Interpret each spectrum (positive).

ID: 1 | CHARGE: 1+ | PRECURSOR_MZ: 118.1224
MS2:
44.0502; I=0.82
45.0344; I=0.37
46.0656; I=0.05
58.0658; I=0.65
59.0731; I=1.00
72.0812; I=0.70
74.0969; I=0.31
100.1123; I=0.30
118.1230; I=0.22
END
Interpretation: Likely N,N-Diethylethanolamine, CCN(CC)CCO (C6H15NO, [M+H]+).
Possible structures for C6H15NO [M+H]+ (probability): N,N-Diethylethanolamine, CCN(CC)CCO (80%); other (20%)
Fragment ions: 44.0502 C2H6N+ loss of C4H10O; 45.0344 C2H5O+ loss of C4H11N; 46.0656 C2H8N+ loss of C4H8O; 58.0658 C3H8N+ loss of C3H8O; 72.0812 C4H10N+ loss of C2H6O; 74.0969 C4H12N+ loss of C2H4O; 100.1123 C6H14N+ loss of H2O; 118.1230 C6H16NO+ precursor

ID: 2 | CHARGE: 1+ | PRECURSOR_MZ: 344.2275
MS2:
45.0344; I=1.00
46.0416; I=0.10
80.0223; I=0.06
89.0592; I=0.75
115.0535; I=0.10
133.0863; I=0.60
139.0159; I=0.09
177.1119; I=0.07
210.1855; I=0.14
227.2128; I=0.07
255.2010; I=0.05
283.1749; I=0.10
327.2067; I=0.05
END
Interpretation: Likely heptaethylene glycol, OCCOCCOCCOCCOCCOCCOCCO (C14H30O8, [M+NH4]+). Class: Organooxygen compounds.
Possible structures for C14H30O8 [M+NH4]+ (probability): heptaethylene glycol, OCCOCCOCCOCCOCCOCCOCCO (87%); other (13%)
Fragment ions: 45.0344 C2H5O+; 89.0592 C4H9O2+; 115.0535 C9H7+; 133.0863 C6H13O3+; 177.1119 C8H17O4+; 210.1855 C13H24NO+; 283.1749 C12H27O7+ loss of C2H7NO

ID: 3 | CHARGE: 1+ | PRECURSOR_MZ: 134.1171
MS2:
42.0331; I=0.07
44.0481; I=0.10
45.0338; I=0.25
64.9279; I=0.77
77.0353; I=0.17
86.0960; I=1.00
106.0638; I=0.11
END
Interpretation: Tentative composition C6H16NO2+. This spectrum alone may not be enough to confirm it.
Fragment ions: 42.0331 C2H4N+ loss of C4H12O2; 45.0338 C2H5O+ loss of C4H11NO; 86.0960 C5H12N+ loss of CH4O2

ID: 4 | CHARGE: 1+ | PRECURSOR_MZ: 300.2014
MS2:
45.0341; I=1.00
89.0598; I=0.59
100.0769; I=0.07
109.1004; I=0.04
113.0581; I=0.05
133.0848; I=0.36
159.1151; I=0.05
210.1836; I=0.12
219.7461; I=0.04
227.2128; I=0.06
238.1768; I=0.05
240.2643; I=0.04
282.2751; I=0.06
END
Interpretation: Likely Hexaethylene glycol, OCCOCCOCCOCCOCCOCCO (C12H26O7, [M+NH4]+).
Possible structures for C12H26O7 [M+NH4]+ (probability): Hexaethylene glycol, OCCOCCOCCOCCOCCOCCO (88%); other (12%)
Fragment ions: 45.0341 C2H5O+; 89.0598 C4H9O2+; 133.0848 C6H13O3+

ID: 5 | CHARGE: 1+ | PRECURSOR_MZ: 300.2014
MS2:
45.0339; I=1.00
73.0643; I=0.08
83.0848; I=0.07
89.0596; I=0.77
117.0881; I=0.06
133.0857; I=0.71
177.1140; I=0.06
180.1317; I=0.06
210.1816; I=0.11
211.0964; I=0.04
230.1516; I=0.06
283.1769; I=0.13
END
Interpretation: Likely Hexaethylene glycol, OCCOCCOCCOCCOCCOCCO (C12H26O7, [M+NH4]+).
Possible structures for C12H26O7 [M+NH4]+ (probability): Hexaethylene glycol, OCCOCCOCCOCCOCCOCCO (89%); other (11%)
Fragment ions: 45.0339 C2H5O+; 73.0643 C4H9O+; 83.0848 C6H11+; 89.0596 C4H9O2+; 133.0857 C6H13O3+

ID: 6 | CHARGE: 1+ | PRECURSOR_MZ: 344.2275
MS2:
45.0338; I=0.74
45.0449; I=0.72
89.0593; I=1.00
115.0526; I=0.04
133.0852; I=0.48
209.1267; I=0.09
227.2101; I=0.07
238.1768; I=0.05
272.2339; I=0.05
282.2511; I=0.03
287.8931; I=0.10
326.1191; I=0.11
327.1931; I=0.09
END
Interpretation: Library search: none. No confident formula. Low-mass fragments fit 89.0593 C4H9O2+, 45.0338 C2H5O+. Possible markers: 89.0593 (polyethylene glycol unit).

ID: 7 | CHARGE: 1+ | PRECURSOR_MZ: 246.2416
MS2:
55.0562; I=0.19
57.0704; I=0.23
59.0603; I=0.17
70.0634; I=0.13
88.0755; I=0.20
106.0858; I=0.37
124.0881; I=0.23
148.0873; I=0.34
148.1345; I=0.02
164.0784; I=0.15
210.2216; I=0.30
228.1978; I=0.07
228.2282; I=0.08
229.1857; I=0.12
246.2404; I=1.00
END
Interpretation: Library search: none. No confident formula. Neutral losses: 2 H2O to 210.2216. Low-mass fragments fit 106.0858 C4H12NO2+, 88.0755 C4H10NO+, 57.0704 C4H9+.

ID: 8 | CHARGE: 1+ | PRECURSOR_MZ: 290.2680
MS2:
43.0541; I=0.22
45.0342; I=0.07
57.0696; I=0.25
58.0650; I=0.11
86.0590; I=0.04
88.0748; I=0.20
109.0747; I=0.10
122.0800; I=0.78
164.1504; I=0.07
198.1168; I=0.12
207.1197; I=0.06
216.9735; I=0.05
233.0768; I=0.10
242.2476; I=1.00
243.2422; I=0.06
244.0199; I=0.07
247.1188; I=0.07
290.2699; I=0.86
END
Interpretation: Ion C16H36NO3+, likely [M+H]+ of C16H35NO3; structure open.
Possible structures for C16H32O3 [M+NH4]+ (probability): hydroxyhexadecanoate, CCCCCCCCCCCCCCC(O)C(=O)O (11%); 16-hydroxypalmitic acid, O=C(O)CCCCCCCCCCCCCCCO (4%); other (85%)
Fragment ions: 43.0541 C3H7+; 45.0342 C2H5O+; 57.0696 C4H9+; 58.0650 C3H8N+; 88.0748 C4H10NO+; 122.0800 C4H12NO3+; 242.2476 C15H32NO+ loss of CH4O2; 290.2699 C16H36NO3+ precursor

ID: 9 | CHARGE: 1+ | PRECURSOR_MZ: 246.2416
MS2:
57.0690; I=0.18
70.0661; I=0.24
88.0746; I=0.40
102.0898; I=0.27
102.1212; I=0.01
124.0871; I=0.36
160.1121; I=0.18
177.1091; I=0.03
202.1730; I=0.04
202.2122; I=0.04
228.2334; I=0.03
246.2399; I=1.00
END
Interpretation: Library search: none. No confident formula. Low-mass fragments fit 57.0690 C4H9+.

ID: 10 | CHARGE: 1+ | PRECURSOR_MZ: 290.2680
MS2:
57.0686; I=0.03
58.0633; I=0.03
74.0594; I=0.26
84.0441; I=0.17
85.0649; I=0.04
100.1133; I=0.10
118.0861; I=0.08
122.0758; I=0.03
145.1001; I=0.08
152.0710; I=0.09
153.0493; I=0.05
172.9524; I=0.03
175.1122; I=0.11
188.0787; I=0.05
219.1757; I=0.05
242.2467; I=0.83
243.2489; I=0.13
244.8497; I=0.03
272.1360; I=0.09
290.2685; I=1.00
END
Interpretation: Tentative composition C16H36NO3+.
Fragment ions: 74.0594 C3H8NO+; 84.0441 C4H6NO+; 85.0649 C5H9O+; 118.0861 C5H12NO2+; 242.2467 C15H32NO+ loss of CH4O2; 290.2685 C16H36NO3+ precursor

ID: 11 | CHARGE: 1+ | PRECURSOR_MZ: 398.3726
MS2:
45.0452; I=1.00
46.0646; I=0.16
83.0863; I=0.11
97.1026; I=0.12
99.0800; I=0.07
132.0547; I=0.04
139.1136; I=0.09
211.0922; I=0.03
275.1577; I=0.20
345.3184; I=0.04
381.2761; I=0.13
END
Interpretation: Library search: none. Tentative formulas, best first: C23H48N3O2+ 0.30. Low-mass fragments fit 83.0863 C6H11+, 46.0646 C2H8N+.

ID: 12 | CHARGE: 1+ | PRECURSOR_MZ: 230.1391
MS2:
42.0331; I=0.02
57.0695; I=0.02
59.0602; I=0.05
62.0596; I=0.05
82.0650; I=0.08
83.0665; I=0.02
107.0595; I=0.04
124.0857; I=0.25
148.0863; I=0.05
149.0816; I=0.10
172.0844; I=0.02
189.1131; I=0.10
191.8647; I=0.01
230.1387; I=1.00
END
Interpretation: Composition C12H16N5+; not identified further.
Fragment ions: 42.0331 C2H4N+; 57.0695 C4H9+; 59.0602 C2H7N2+; 82.0650 C5H8N+; 107.0595 C6H7N2+; 148.0863 C8H10N3+ loss of C4H6N2; 149.0816 C7H9N4+ loss of C5H7N; 189.1131 C10H13N4+ loss of C2H3N; 230.1387 C12H16N5+ precursor

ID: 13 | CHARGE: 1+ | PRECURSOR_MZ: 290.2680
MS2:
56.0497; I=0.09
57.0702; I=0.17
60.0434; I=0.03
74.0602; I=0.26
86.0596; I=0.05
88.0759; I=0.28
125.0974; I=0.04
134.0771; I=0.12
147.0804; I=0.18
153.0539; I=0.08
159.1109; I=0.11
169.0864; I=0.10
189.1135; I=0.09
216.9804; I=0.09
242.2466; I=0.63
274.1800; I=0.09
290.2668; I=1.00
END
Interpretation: Ion C16H36NO3+, likely [M+H]+ of C16H35NO3; structure open.
Fragment ions: 56.0497 C3H6N+; 57.0702 C4H9+; 60.0434 C2H6NO+; 74.0602 C3H8NO+; 86.0596 C4H8NO+; 88.0759 C4H10NO+; 242.2466 C15H32NO+ loss of CH4O2; 290.2668 C16H36NO3+ precursor

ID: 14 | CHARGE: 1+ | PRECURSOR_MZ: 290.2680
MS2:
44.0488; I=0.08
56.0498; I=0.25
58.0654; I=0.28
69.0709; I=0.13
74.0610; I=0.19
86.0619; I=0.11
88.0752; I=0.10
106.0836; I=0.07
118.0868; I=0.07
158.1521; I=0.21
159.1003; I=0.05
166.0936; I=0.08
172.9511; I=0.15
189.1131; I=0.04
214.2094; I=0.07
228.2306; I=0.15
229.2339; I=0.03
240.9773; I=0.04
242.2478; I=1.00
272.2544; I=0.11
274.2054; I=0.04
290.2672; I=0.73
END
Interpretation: [M+H]+ of C16H35NO3; a weak lead is N,N-bis(2-hydroxyethyl)dodecan-1-amine oxide, CCCCCCCCCCCC[N+]([O-])(CCO)CCO or something close to it.
Possible structures for C16H35NO3 [M+H]+ (probability): N,N-bis(2-hydroxyethyl)dodecan-1-amine oxide, CCCCCCCCCCCC[N+]([O-])(CCO)CCO (57%); other (43%)
Fragment ions: 44.0488 C2H6N+; 56.0498 C3H6N+; 58.0654 C3H8N+; 74.0610 C3H8NO+; 88.0752 C4H10NO+; 118.0868 C5H12NO2+; 228.2306 C14H30NO+ loss of C2H6O2; 242.2478 C15H32NO+ loss of CH4O2; 290.2672 C16H36NO3+ precursor

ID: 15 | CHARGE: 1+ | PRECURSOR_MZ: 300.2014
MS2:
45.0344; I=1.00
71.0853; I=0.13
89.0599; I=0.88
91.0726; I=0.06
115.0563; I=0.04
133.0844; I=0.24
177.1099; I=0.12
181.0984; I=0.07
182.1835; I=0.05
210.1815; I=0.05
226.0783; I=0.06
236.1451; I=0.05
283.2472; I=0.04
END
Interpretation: Likely Hexaethylene glycol, OCCOCCOCCOCCOCCOCCO (C12H26O7, [M+NH4]+).
Possible structures for C12H26O7 [M+NH4]+ (probability): Hexaethylene glycol, OCCOCCOCCOCCOCCOCCO (89%); other (11%)
Fragment ions: 45.0344 C2H5O+; 71.0853 C5H11+; 89.0599 C4H9O2+

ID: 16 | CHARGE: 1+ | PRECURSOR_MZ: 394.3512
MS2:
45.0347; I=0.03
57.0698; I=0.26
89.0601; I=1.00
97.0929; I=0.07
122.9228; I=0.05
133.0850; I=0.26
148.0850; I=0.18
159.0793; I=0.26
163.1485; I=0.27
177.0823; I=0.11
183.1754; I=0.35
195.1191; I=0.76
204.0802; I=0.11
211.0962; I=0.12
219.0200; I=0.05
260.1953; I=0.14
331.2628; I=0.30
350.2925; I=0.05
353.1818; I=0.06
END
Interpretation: Tentative composition C21H48NO5+.

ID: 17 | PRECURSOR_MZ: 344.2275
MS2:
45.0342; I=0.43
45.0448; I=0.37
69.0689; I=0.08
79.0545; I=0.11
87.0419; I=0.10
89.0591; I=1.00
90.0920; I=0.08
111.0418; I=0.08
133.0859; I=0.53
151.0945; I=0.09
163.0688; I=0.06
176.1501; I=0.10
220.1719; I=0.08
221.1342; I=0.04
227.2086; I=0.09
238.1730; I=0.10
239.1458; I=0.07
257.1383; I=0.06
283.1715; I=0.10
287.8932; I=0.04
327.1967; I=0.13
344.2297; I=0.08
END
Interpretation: Tentative composition C14H34NO8+. This spectrum alone may not be enough to confirm it.
Possible structures for C14H30O8 [M+NH4]+ (probability): heptaethylene glycol, OCCOCCOCCOCCOCCOCCOCCO (53%); other (47%)
Fragment ions: 45.0342 C2H5O+; 69.0689 C5H9+; 79.0545 C6H7+; 89.0591 C4H9O2+; 133.0859 C6H13O3+; 344.2297 C14H34NO8+ precursor

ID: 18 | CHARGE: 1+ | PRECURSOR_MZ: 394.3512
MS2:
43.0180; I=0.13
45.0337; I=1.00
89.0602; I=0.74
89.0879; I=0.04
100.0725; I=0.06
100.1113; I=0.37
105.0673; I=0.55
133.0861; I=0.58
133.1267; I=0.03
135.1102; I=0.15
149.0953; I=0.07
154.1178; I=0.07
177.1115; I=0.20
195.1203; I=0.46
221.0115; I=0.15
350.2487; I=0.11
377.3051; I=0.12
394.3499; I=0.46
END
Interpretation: Tentative composition C21H48NO5+. This scan alone may not settle the call.
Fragment ions: 43.0180 C2H3O+; 45.0337 C2H5O+; 149.0953 C10H13O+; 394.3499 C21H48NO5+ precursor

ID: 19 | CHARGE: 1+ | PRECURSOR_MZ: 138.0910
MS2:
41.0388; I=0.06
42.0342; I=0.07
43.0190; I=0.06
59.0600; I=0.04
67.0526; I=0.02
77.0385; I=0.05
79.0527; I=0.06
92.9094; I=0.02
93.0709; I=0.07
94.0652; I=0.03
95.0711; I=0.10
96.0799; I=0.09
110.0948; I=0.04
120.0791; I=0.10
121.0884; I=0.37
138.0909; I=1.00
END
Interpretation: Tentative composition C8H12NO+. This spectrum alone may not be enough to confirm it.
Fragment ions: 41.0388 C3H5+ loss of C5H7NO; 42.0342 C2H4N+ loss of C6H8O; 77.0385 C6H5+ loss of C2H7NO; 94.0652 C6H8N+ loss of C2H4O; 96.0799 C6H10N+ loss of C2H2O; 121.0884 C8H11N+•; 138.0909 C8H12NO+ precursor

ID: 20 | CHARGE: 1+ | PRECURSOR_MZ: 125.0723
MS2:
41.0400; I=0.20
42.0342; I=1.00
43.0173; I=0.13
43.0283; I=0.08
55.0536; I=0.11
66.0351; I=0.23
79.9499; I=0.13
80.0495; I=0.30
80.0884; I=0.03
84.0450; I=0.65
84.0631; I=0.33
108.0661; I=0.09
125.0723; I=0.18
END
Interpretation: Tentative composition C6H9N2O+.
Fragment ions: 42.0342 C2H4N+ loss of C4H5NO; 43.0173 C2H3O+ loss of C4H6N2; 55.0536 C4H7+ loss of C2H2N2O; 80.0495 C5H6N+ loss of CH3NO; 84.0450 C4H6NO+ loss of C2H3N; 125.0723 C6H9N2O+ precursor

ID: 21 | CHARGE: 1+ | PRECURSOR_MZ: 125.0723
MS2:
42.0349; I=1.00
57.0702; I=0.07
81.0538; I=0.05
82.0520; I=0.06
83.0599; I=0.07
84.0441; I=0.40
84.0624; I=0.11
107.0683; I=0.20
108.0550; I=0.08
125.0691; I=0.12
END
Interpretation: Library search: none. No confident formula. Low-mass fragments fit 84.0441 C4H6NO+, 83.0599 C4H7N2+, 57.0702 C4H9+. Possible markers: 84.0441 (glutamate or glutamine fragment).

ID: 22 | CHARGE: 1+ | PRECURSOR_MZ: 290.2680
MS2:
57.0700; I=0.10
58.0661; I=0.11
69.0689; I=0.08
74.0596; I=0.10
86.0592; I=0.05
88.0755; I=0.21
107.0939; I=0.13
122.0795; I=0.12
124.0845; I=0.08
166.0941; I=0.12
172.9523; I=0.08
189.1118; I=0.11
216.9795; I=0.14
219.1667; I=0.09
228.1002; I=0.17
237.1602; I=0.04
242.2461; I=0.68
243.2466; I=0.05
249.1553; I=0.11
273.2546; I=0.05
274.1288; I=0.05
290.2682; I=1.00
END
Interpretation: [M+H]+ of C16H35NO3; a weak lead is N,N-bis(2-hydroxyethyl)dodecan-1-amine oxide, CCCCCCCCCCCC[N+]([O-])(CCO)CCO or something close to it. This scan alone may not settle the call.
Possible structures for C16H35NO3 [M+H]+ (probability): N,N-bis(2-hydroxyethyl)dodecan-1-amine oxide, CCCCCCCCCCCC[N+]([O-])(CCO)CCO (63%); other (37%)
Fragment ions: 57.0700 C4H9+; 58.0661 C3H8N+; 69.0689 C5H9+; 74.0596 C3H8NO+; 86.0592 C4H8NO+; 88.0755 C4H10NO+; 242.2461 C15H32NO+ loss of CH4O2; 290.2682 C16H36NO3+ precursor

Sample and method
Organism or sample type: Homo sapiens
MS platform: 6545 Q-TOF LC/MS
Data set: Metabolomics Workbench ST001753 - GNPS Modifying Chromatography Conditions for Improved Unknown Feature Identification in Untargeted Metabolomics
Keywords: GNPS
Accession: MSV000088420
